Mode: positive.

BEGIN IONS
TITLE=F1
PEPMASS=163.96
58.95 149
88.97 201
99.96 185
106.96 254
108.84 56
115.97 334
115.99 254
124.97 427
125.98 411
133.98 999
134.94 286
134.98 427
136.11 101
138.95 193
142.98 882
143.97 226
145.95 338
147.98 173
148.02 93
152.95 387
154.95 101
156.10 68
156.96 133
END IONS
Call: Likely inorganic or metal-containing ion. Confidence 0.65. RT 11.4 min.

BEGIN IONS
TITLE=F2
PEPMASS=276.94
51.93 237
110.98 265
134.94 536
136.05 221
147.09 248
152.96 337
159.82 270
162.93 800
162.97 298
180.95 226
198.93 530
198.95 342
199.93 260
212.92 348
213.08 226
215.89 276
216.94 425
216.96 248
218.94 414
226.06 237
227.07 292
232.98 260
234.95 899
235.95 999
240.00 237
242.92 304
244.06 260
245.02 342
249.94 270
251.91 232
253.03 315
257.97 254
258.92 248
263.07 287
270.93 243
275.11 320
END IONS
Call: Likely inorganic or metal-containing ion. Confidence 0.65. RT 12.0 min.

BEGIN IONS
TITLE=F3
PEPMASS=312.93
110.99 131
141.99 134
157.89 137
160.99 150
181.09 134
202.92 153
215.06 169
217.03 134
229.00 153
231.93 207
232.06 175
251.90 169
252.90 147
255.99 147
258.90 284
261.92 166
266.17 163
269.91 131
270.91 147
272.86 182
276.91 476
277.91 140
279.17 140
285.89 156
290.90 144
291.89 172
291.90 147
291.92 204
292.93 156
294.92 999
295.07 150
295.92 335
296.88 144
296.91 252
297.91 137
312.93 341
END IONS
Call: Likely inorganic or metal-containing ion. Confidence 0.65. RT 13.7 min.

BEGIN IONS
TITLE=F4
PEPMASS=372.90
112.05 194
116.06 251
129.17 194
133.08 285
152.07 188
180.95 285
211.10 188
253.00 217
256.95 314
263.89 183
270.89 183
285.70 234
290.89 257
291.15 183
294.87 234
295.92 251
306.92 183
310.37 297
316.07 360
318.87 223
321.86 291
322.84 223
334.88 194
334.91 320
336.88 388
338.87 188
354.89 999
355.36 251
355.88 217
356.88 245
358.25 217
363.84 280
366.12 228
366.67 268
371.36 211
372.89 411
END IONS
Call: Likely inorganic or metal-containing ion. Confidence 0.65. RT 11.8 min.

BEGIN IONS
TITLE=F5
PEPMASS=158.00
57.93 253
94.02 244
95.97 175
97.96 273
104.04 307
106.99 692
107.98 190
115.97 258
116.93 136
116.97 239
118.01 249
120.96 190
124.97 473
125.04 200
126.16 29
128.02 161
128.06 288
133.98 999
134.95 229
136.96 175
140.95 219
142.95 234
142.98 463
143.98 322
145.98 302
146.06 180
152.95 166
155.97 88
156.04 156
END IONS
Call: Likely inorganic or metal-containing ion. Confidence 0.65. RT 13.0 min.

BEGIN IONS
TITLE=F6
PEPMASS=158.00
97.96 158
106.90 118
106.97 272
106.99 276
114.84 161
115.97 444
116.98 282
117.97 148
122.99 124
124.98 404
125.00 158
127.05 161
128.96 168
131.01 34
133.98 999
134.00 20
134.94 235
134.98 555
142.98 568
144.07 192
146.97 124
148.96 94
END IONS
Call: Likely inorganic or metal-containing ion. Confidence 0.80. RT 13.1 min.

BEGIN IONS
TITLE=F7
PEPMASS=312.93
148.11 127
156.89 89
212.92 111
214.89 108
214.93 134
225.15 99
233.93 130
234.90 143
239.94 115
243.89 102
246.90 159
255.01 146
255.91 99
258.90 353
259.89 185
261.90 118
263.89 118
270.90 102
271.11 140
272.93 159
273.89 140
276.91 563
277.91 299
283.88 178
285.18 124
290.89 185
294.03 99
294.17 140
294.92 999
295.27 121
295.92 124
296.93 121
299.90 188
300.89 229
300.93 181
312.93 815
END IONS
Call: Likely inorganic or metal-containing ion. Confidence 0.65. RT 11.6 min.

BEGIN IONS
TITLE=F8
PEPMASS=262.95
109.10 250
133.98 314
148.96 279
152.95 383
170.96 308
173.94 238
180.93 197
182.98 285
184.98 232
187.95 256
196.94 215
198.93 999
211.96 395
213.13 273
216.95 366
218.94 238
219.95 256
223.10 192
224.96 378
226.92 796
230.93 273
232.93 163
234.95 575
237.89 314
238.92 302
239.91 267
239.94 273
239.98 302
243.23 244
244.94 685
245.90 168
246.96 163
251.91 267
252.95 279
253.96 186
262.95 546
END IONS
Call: Likely inorganic or metal-containing ion. Confidence 0.65. RT 11.6 min.

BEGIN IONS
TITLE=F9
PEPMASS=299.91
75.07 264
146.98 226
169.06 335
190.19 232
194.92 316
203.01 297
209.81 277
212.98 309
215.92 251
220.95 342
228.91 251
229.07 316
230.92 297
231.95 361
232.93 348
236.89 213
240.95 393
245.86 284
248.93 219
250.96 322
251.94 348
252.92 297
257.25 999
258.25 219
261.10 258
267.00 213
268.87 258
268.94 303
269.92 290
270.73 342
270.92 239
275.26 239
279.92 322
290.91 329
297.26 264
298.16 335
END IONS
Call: Likely inorganic or metal-containing ion. Confidence 0.65. RT 12.6 min.

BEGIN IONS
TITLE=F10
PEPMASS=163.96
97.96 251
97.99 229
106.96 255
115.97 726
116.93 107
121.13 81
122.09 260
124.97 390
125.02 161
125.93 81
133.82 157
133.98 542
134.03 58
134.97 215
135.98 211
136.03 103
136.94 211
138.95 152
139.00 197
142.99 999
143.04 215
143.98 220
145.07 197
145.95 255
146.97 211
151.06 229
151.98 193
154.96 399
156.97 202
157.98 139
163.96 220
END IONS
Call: Likely inorganic or metal-containing ion. Confidence 0.65. RT 12.0 min.

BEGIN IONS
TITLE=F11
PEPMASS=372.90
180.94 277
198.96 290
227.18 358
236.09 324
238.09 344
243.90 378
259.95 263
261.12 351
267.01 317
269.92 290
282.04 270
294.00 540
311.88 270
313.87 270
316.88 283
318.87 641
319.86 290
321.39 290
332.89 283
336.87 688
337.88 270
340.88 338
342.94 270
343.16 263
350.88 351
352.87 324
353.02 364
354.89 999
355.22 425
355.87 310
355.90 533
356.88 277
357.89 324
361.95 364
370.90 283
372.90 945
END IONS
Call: Likely inorganic or metal-containing ion. Confidence 0.65. RT 12.9 min.

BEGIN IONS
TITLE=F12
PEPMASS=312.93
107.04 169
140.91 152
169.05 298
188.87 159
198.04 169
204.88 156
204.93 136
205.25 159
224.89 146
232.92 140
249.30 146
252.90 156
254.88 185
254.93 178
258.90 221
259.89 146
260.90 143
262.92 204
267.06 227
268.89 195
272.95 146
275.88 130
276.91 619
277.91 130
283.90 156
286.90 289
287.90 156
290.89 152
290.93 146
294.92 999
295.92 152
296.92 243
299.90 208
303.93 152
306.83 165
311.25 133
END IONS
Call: Likely inorganic or metal-containing ion. Confidence 0.65. RT 12.1 min.

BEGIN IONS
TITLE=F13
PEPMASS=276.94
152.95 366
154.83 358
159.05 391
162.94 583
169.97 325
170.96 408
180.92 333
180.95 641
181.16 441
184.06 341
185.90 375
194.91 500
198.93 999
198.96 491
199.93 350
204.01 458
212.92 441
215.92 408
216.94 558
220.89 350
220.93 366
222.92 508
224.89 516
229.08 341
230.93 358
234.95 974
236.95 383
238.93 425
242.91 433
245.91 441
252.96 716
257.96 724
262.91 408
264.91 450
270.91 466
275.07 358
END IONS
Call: Likely inorganic or metal-containing ion. Confidence 0.65. RT 12.8 min.

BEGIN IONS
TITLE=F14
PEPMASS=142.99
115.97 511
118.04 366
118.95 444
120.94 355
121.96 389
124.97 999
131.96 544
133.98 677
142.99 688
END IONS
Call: Likely inorganic or metal-containing ion. Confidence 0.65. RT 13.6 min.

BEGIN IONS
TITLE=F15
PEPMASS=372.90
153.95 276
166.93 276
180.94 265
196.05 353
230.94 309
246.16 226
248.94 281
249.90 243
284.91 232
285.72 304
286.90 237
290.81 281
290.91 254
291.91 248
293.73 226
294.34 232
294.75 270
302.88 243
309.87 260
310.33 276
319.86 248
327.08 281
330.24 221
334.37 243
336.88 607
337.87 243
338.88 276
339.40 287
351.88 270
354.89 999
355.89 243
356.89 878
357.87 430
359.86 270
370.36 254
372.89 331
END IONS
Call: Likely inorganic or metal-containing ion. Confidence 0.65. RT 13.1 min.

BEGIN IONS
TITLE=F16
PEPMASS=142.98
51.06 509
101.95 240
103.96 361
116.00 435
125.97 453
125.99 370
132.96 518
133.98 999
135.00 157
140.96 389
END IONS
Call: Likely inorganic or metal-containing ion. Confidence 0.65. RT 13.1 min.

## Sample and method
MS platform: maXis
Material: plant feed
Dose: 2 mg per 100 uL
Run type: medium control
Data set: Autism MIA mouse model 20140808
Tags: proteomics
MassIVE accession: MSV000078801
